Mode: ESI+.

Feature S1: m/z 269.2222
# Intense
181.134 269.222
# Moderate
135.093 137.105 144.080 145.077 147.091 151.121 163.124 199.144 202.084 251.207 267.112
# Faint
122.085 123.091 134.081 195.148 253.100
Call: Ion formula probably C15H29N2O2+. This scan alone may not settle the call. RT = 195 s

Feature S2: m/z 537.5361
# Intense
282.279 [C18H36NO+]
# Moderate
281.295 [C18H37N2+] 283.282 299.304 [C18H39N2O+]
# Faint
300.308
Call: Tentatively N-[2-(hexadecanoylamino)ethyl]hexadecanamide, CCCCCCCCCCCCCCCC(=O)NCCNC(=O)CCCCCCCCCCCCCCC or a related isomer (C34H68N2O2, [M+H]+). Estimated probability 0.68. RT = 689 s.
Ranked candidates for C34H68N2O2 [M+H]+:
  N-[2-(hexadecanoylamino)ethyl]hexadecanamide, CCCCCCCCCCCCCCCC(=O)NCCNC(=O)CCCCCCCCCCCCCCC, p=0.68
  something else, p=0.32

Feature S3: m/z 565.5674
# Intense
282.279 [C18H36NO+] 310.311 [C20H40NO+]
# Moderate
281.295 [C18H37N2+] 283.282 299.306 [C18H39N2O+] 309.327 [C20H41N2+] 311.315 327.336 [C20H43N2O+]
# Faint
300.306 328.341 565.568 [C36H73N2O2+ (precursor)]
Call: [M+H]+ of C36H72N2O2; probably N-[2-(hexadecanoylamino)ethyl]octadecanamide, CCCCCCCCCCCCCCCCCC(=O)NCCNC(=O)CCCCCCCCCCCCCCC or a near isomer. Class: Fatty Acyls. Estimated probability 0.73. RT = 593 s.
Ranked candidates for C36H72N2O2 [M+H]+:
  N-[2-(hexadecanoylamino)ethyl]octadecanamide, CCCCCCCCCCCCCCCCCC(=O)NCCNC(=O)CCCCCCCCCCCCCCC, p=0.73
  something else, p=0.27

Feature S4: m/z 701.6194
# Intense
384.327 [C26H42NO+] 401.354 [C26H45N2O+]
# Moderate
355.299 [C25H39O+] 385.328 402.357 665.597 [C44H77N2O2+ loss of 2 H2O] 666.602
# Faint
105.070 [C8H9+] 131.085 [C10H11+] 386.336 667.605
Call: Ion formula probably C44H81N2O4+. Estimated probability 0.67. RT = 544 s.
Ranked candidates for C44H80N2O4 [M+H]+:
  CCCCCCC(O)CCCCCCCCCCC(=O)NCc1cccc(CNC(=O)CCCCCCCCCCC(O)CCCCCC)c1, p=0.28
  CCCCCCC(O)CCCCCCCCCCC(=O)NCc1ccc(CNC(=O)CCCCCCCCCCC(O)CCCCCC)cc1, p=0.17
  CCCCCCCC(O)CCCCCCCCCC(=O)NCc1cccc(CNC(=O)CCCCCCCCCC(O)CCCCCCC)c1, p=0.03
  something else, p=0.52

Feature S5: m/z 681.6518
# Intense
381.384 [C24H49N2O+] 645.631 [C42H81N2O2+ loss of 2 H2O]
# Moderate
100.113 [C6H14N+] 364.356 [C24H46NO+] 382.388 646.633 647.635
# Faint
117.137 [C6H17N2+] 365.361 383.393 663.639 664.643 681.645 [C42H85N2O4+ (precursor)]
Call: Tentatively CCCCCCC(O)CCCCCCCCCCC(=O)NCCCCCCNC(=O)CCCCCCCCCCC(O)CCCCCC or a related isomer (C42H84N2O4, [M+H]+). Estimated probability 0.51. RT = 549 s.
Ranked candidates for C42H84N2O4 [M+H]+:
  CCCCCCC(O)CCCCCCCCCCC(=O)NCCCCCCNC(=O)CCCCCCCCCCC(O)CCCCCC, p=0.51
  CCCCCCCCC(O)CCCCCCCCC(=O)NCCCCCCNC(=O)CCCCCCCCC(O)CCCCCCCC, p=0.04
  something else, p=0.45

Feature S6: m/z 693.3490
# Intense
693.349 [C37H49N4O9+ (precursor)]
# Moderate
222.112 [C12H16NO3+] 293.185 [C16H25N2O3+ from *CCCCNCCCNC(=O)CCc1ccc(O)c(O)c1] 531.318
# Faint
163.038 [C9H7O3+ caffeoyl acylium] 220.096 [C12H14NO3+] 221.126 [C12H17N2O2+] 223.115 294.188 457.231 511.293 513.308 529.299 532.326 678.334 690.292 691.258 691.322
Call: Likely O=C(C=Cc1ccc(O)c(O)c1)NCCCN(CCCCNCCCNC(=O)CCc1ccc(O)c(O)c1)C(=O)CCc1ccc(O)c(O)c1 (C37H48N4O9, [M+H]+). Estimated probability 0.71. RT = 198 s.
Ranked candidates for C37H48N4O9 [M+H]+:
  O=C(C=Cc1ccc(O)c(O)c1)NCCCN(CCCCNCCCNC(=O)CCc1ccc(O)c(O)c1)C(=O)CCc1ccc(O)c(O)c1, p=0.71
  something else, p=0.29

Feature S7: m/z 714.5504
# Intense
262.254 [C18H32N+]
# Moderate
250.255 263.254 280.263 [C18H34NO+] 516.478 [C34H62NO2+ loss of C6H14O7] 517.481 [C31H65O5+ loss of C9H11NO4] 534.484 [C34H64NO3+ loss of C6H12O6]
# Faint
83.084 [C6H11+] 233.229 234.234 251.256 272.258 [C16H34NO2+] 281.265 535.489 575.506 [C37H67O4+ loss of C3H9NO5]
Call: Tentatively the lipid HexCer 34:2;O3 (C40H75NO9, [M+H]+). Estimated probability 0.52. RT = 569 s

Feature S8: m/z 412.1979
# Intense
182.097 [C13H12N+] 210.091 [C14H12NO+] 353.149 [C20H21N2O4+ loss of CH5N3] 412.196 [C21H26N5O4+ (precursor)]
# Moderate
170.095 [C12H12N+] 211.095 227.116 [C14H15N2O+ loss of C7H11N3O3] 238.088 [C15H12NO2+ loss of C6H14N4O2] 239.116 [C15H15N2O+ loss of C6H11N3O3] 255.112 [C15H15N2O2+ loss of C6H11N3O2] 262.093 [C11H12N5O3+ loss of C10H14O] 279.150 [C18H19N2O+ loss of C3H7N3O3] 309.158 [C19H21N2O2+ loss of C2H5N3O2] 325.153 [C19H21N2O3+ loss of C2H5N3O] 352.165 [C20H22N3O3+ loss of CH4N2O] 354.152 367.170 410.207
Call: C21H26N5O4+; most likely C21H25N5O4 as [M+H]+. No structure assigned. This scan alone may not settle the call. Estimated probability 0.75. RT = 209 s

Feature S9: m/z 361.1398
# Intense
212.107 [C14H14NO+ loss of C4H7NO5] 256.096 [C15H14NO3+ loss of C3H7NO3] 258.112 [C15H16NO3+ loss of C3H5NO3] 284.092 [C16H14NO4+ loss of C2H7NO2] 308.092 [C18H14NO4+ loss of 2 H2O + NH3]
# Moderate
103.054 [C8H7+] 107.049 [C7H7O+] 131.048 [C9H7O+] 182.096 [C13H12N+ loss of C5H9NO6] 184.112 [C13H14N+ loss of C5H7NO6] 228.102 [C14H14NO2+ loss of C4H7NO4] 257.101 271.108 [C15H15N2O3+ loss of C3H6O3] 283.106 [C16H15N2O3+ loss of C2H6O3] 285.095 298.108 [C17H16NO4+ loss of CH5NO2] 326.102 [C18H16NO5+ loss of H2O + NH3]
# Faint
237.102 [C15H13N2O+ loss of C3H8O5]
Call: C18H21N2O6+; most likely C18H20N2O6 as [M+H]+. No structure assigned. Estimated probability 0.87. RT = 195 s

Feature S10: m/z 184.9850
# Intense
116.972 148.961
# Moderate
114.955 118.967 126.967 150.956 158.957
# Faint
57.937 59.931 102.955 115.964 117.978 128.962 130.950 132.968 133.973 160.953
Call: Reads as inorganic or metal-containing ion. Estimated probability 0.80. RT = 734 s

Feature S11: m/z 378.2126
# Intense
273.159 [C16H21N2O2+ loss of C2H7N3O2] 319.166 [C17H23N2O4+ loss of CH5N3] 378.212 [C18H28N5O4+ (precursor)]
# Moderate
148.111 [C10H14N+] 162.090 [C10H12NO+] 163.051 [C8H7N2O2+] 163.122 [C10H15N2+] 176.106 [C11H14NO+] 177.104 205.096 [C11H13N2O2+ loss of C7H15N3O2] 221.127 [C12H17N2O2+ loss of C6H11N3O2] 272.176 [C16H22N3O+ loss of C2H6N2O3] 274.163 277.120 291.171 [C16H23N2O3+ loss of C2H5N3O] 318.179 [C17H24N3O3+ loss of CH4N2O] 320.166 376.198
Call: Ion formula probably C18H28N5O4+. This scan alone may not settle the call. Estimated probability 0.73. RT = 201 s

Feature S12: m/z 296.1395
# Intense
105.070 [C8H9+ loss of C9H9N3O2]
# Moderate
121.073 135.088 167.081 [C8H11N2O2+ loss of C9H7N] 177.138 179.081 [C9H11N2O2+ loss of C8H7N] 294.186 296.137 [C17H18N3O2+ (precursor)]
# Faint
125.047 144.080 [C10H10N+ loss of C7H8N2O2] 147.088 159.090 [C10H11N2+ loss of C7H7NO2] 161.105 175.086 [C10H11N2O+ loss of C7H7NO] 235.145 250.107 250.141 278.133
Call: Ion formula probably C17H18N3O2+. Estimated probability 0.61. RT = 190 s

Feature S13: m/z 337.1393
# Intense
114.054 [C5H8NO2+] 142.049 [C6H8NO3+ loss of C10H13NO3]
# Moderate
84.045 [C4H6NO+] 143.053 180.102 [C10H14NO2+ loss of C6H7NO4] 335.174
# Faint
134.096 [C9H12N+] 148.076 [C9H10NO+ loss of C7H11NO5] 149.108 162.093 170.047 176.106 [C11H14NO+ loss of C5H7NO5] 226.135 227.126 [C12H19O4+ loss of C4H2N2O2] 245.128 [C14H17N2O2+ loss of C2H4O4] 265.132 291.132 [C15H19N2O4+ loss of CH2O2] 322.146
Call: Ion formula probably C16H21N2O6+. The call may need more than this one scan. Estimated probability 0.62. RT = 213 s

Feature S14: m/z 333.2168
# Intense
245.128 [C14H17N2O2+ loss of C5H12O] 333.217 [C19H29N2O3+ (precursor)]
# Moderate
145.028 [C9H5O2+ loss of C10H24N2O] 146.031 177.054 [C10H9O3+ loss of C9H20N2] 178.056 227.119 263.137 [C14H19N2O3+ loss of C5H10] 315.206 [C19H27N2O2+ loss of H2O]
# Faint
117.033 [C8H5O+] 133.077 149.060 [C9H9O2+ loss of C10H20N2O] 151.085 [C8H11N2O+ loss of C11H18O2] 187.085 [C11H11N2O+ loss of C8H18O2] 188.095 215.119 [C13H15N2O+ loss of C6H14O2] 246.132 331.204
Call: C19H29N2O3+; most likely C19H28N2O3 as [M+H]+. No structure assigned. This scan alone may not settle the call. Estimated probability 0.72. RT = 202 s

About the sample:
Organism: Solanum tuberosum
Acquired on: maXis
Preparation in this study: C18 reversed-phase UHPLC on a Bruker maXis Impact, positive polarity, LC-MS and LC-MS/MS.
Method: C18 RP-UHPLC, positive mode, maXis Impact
Project: Food potato 2018
Tags: Food, potato
MassIVE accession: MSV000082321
